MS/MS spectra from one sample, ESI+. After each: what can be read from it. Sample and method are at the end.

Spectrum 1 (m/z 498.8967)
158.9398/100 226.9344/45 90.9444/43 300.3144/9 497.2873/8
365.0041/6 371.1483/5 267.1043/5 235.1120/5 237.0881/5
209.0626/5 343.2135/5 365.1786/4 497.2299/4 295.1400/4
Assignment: Likely inorganic or metal-containing ion. RT 12.0 min.

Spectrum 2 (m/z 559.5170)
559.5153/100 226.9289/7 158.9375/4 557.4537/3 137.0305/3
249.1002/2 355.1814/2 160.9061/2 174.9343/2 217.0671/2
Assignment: Likely inorganic or metal-containing ion. This scan alone may not settle the call. RT 11.9 min.

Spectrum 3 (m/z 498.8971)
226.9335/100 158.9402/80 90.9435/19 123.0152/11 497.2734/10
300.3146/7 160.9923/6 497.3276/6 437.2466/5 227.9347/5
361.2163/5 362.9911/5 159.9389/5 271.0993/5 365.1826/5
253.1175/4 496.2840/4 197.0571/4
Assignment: Likely inorganic or metal-containing ion. RT 11.9 min.

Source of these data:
MS platform: maXis
Study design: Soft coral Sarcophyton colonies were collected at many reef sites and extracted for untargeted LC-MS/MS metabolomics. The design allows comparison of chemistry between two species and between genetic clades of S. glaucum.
Method: C18 reverse phase, ESI positive, maXis
Run type: blank
Dataset: Sarcophyton coral samples from Palau
MassIVE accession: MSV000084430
